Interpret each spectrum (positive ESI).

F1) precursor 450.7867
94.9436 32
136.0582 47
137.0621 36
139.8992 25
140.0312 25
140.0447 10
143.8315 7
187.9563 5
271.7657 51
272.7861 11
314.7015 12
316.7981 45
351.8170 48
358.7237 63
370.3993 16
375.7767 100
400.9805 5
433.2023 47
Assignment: Reads as inorganic or metal-containing ion. Confidence 0.65. RT 1437 s.

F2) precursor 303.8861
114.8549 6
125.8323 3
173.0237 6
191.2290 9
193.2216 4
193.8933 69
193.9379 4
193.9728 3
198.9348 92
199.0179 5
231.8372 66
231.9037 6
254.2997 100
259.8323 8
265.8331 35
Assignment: Reads as inorganic or metal-containing ion. Confidence 0.65. RT 1429 s.

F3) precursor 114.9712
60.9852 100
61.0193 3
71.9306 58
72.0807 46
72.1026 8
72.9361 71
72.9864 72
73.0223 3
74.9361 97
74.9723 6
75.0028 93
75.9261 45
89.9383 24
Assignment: Reads as inorganic or metal-containing ion. Confidence 0.65. RT 1440 s.

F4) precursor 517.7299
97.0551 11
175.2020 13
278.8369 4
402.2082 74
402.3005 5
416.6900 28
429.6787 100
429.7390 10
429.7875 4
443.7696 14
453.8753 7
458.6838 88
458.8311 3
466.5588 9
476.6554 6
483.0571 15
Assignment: Reads as inorganic or metal-containing ion. Confidence 0.65. RT 1432 s.

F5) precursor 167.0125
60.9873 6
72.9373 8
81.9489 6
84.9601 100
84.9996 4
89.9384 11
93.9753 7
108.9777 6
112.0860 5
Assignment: Reads as inorganic or metal-containing ion. Confidence 0.65. RT 1429 s.

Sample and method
Species: Homo sapiens
Acquired on: 6540 Q-TOF LC/MS
Material: MAIT cells (CD161+ TCR Va7.2+), intracellular extract
Treatment: IL-12/IL-18 cytokines
Time: 16 h
Project: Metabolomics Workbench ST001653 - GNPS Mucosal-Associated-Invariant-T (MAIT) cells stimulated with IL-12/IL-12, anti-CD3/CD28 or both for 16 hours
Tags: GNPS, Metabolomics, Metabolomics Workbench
